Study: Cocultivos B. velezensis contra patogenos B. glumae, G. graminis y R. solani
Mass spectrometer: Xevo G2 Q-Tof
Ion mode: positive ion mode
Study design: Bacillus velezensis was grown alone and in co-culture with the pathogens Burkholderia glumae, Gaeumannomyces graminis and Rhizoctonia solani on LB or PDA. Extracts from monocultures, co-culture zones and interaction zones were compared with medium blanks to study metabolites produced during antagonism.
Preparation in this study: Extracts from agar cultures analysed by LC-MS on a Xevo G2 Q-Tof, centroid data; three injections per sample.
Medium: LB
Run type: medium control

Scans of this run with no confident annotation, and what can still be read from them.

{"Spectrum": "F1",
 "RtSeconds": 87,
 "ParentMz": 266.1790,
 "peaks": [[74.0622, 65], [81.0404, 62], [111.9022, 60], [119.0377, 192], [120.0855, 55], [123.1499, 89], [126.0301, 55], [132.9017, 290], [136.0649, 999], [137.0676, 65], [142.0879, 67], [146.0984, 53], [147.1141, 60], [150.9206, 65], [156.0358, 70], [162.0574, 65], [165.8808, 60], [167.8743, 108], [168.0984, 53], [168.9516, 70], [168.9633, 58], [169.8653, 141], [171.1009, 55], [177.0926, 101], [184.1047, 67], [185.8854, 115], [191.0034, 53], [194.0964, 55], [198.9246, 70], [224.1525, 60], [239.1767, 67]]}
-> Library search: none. Formula: undetermined.

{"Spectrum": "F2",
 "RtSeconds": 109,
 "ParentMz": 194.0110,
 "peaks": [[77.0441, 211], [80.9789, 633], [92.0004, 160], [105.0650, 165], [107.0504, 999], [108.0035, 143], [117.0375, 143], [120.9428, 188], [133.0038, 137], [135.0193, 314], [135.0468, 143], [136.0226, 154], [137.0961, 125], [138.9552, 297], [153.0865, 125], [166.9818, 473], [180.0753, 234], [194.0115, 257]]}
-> Best ion formula, uncertain: C9H8NS2+. This scan alone may not settle the call. Some main peaks are unassigned, so the spectrum may be mixed.

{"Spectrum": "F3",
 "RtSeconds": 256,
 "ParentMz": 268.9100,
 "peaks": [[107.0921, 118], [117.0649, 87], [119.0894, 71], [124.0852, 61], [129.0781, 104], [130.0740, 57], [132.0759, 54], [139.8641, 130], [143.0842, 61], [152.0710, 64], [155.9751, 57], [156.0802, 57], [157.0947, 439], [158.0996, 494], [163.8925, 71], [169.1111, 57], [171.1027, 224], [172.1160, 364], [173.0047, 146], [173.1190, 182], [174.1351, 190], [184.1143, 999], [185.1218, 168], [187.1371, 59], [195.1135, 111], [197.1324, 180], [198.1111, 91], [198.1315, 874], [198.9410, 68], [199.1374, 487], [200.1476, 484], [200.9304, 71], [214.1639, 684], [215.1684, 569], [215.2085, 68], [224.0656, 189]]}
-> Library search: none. Formula: undetermined.

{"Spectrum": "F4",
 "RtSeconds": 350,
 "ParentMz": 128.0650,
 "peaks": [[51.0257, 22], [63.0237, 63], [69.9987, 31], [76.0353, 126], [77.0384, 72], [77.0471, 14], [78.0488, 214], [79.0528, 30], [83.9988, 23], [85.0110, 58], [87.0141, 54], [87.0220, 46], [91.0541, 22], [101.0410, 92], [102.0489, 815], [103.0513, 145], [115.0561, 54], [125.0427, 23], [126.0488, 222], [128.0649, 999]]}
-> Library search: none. Formula: undetermined.

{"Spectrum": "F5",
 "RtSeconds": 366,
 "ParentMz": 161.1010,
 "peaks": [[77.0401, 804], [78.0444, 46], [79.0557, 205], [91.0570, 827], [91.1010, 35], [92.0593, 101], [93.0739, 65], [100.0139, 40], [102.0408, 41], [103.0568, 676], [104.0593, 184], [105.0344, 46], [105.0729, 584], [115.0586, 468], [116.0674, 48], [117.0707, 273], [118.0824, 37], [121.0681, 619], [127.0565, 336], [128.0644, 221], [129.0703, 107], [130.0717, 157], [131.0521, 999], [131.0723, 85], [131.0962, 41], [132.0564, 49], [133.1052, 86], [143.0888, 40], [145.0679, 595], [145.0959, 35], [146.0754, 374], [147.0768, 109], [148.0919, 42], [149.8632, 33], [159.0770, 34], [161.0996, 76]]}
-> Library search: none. Formula: undetermined. Precursor loses C2H6O to 115.0586.

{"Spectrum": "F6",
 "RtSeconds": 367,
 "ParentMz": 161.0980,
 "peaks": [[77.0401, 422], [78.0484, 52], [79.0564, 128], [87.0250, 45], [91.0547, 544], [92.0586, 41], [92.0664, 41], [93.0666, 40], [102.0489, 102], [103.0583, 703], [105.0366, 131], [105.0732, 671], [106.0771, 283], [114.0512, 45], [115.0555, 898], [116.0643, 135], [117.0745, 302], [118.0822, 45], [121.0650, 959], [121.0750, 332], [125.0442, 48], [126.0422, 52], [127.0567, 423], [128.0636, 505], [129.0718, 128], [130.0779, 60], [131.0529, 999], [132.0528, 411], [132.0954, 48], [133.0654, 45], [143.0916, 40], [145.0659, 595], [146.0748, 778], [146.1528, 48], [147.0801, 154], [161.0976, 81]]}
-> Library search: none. Formula: undetermined. Precursor loses CH4O to 129.0718, C2H6O to 115.0555. Small ions: 115.0555 C9H7+, 91.0547 C7H7+. Possible markers: 91.0547 (benzyl or tropylium).

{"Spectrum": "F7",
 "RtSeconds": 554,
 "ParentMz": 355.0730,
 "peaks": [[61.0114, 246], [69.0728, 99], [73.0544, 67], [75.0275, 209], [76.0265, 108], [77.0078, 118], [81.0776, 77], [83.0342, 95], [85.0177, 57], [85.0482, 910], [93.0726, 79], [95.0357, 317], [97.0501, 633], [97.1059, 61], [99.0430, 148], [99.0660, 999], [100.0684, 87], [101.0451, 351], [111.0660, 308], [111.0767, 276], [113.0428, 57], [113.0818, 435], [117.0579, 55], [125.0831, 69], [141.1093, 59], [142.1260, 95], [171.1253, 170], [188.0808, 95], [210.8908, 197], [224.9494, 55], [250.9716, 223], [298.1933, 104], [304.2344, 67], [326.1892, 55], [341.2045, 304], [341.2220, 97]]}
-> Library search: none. Formula: undetermined. Small ions: 125.0831 C5H9N4+, 95.0357 C3H3N4+.

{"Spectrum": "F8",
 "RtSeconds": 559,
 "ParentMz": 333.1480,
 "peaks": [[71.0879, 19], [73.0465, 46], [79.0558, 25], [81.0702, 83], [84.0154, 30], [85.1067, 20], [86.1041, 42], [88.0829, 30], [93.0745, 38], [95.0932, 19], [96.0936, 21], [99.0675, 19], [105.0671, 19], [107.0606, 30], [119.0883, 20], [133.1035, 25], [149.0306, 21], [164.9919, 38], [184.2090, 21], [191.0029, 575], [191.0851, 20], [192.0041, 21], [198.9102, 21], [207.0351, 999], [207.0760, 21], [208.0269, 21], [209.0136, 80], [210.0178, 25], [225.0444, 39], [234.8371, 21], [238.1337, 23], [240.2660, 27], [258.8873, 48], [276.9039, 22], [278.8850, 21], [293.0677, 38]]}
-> Best ion formula, uncertain: C20H22NaO3+. Another ion of the same compound would help confirm this. Some main peaks are unassigned, so the spectrum may be mixed.

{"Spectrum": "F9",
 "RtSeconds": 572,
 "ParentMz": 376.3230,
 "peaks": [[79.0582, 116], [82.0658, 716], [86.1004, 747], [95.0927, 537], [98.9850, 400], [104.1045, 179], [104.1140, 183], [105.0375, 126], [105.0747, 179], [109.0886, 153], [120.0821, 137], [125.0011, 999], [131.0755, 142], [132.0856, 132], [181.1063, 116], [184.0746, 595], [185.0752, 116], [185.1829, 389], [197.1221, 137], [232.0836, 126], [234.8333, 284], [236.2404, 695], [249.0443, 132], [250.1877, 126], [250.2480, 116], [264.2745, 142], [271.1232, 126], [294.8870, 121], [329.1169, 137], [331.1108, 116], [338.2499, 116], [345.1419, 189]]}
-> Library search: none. Formula: undetermined. Small ions: 120.0821 C8H10N+, 82.0658 C5H8N+.

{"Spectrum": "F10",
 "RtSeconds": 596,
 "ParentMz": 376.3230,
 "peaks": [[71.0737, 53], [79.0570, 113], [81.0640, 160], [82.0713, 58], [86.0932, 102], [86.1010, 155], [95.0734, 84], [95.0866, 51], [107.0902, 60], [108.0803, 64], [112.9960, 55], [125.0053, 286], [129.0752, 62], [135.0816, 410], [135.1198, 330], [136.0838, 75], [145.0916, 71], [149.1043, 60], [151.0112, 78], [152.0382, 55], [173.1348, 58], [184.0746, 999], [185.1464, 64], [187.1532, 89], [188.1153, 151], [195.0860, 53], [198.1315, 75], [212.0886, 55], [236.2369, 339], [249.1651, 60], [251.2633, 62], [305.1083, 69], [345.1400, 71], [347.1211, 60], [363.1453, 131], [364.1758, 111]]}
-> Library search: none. Formula: undetermined. Small ions: 135.0816 C9H11O+, 95.0866 C7H11+.

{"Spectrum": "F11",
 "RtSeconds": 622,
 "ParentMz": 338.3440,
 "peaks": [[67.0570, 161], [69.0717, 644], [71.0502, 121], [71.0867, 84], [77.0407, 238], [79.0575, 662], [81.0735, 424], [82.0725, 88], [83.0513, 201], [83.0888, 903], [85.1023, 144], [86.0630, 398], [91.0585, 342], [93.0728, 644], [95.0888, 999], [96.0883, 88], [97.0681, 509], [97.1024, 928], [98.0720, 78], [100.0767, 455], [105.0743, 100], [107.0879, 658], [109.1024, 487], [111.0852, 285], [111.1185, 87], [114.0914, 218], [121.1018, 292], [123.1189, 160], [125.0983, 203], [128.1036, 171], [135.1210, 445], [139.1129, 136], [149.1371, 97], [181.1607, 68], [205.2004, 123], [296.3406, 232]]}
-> The ion is C22H44NO+. Some main peaks are unassigned, so the spectrum may be mixed.

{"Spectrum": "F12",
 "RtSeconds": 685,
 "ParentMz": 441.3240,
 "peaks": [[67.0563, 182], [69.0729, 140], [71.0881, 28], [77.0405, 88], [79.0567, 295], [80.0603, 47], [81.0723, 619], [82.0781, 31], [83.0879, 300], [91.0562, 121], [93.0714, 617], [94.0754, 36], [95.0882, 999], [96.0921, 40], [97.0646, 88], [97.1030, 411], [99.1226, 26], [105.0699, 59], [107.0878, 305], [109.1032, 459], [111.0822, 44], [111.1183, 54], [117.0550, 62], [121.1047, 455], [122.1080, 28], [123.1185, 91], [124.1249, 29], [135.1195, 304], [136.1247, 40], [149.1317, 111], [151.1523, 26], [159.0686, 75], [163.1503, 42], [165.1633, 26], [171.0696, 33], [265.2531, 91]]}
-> The ion is C25H45O6+. This scan alone may not settle the call. Some main peaks are unassigned, so the spectrum may be mixed.

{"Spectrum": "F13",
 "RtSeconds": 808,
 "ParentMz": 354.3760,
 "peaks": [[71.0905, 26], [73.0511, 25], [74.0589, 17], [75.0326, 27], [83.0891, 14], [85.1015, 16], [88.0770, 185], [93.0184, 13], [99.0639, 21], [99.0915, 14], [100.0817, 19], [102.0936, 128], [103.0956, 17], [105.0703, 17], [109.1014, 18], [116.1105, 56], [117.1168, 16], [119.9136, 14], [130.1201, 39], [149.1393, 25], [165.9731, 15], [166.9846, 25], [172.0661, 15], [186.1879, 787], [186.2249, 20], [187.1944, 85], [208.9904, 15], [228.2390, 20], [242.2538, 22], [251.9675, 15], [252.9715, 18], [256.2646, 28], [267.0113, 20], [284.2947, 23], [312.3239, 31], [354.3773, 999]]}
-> Best ion formula, uncertain: C23H48NO+.

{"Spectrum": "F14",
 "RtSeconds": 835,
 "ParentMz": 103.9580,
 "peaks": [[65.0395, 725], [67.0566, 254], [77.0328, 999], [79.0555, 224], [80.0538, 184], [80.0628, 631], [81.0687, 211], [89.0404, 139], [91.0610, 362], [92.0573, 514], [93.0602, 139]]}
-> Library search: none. Formula: undetermined.

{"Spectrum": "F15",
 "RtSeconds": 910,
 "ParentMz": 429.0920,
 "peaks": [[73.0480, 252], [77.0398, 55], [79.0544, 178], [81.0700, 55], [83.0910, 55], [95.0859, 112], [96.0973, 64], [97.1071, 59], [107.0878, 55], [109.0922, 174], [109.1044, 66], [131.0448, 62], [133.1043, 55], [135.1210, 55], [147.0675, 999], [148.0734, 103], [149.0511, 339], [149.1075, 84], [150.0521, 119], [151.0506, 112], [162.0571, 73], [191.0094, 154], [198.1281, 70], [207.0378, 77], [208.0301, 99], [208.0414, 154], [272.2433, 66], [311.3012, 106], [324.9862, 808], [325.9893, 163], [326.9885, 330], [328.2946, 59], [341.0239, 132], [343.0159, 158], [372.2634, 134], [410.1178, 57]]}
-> Reads as siloxane background ion. This scan alone may not settle the call.

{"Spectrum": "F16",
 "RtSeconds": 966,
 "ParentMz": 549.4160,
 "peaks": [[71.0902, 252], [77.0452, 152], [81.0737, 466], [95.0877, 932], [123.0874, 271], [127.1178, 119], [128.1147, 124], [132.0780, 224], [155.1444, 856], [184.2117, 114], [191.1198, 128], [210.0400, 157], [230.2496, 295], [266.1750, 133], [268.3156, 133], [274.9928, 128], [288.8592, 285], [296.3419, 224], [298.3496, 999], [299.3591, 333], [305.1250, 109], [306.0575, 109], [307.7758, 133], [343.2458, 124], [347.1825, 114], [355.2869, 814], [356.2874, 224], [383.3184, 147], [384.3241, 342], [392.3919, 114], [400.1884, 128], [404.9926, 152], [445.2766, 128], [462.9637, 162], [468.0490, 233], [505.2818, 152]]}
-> Best ion formula, uncertain: C31H58NaO6+. This scan alone may not settle the call. Some main peaks are unassigned, so the spectrum may be mixed.

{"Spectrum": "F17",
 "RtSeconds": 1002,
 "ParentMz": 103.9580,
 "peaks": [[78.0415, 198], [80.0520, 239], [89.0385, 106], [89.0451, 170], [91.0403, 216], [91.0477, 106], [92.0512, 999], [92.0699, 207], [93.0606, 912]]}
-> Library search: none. Formula: undetermined.
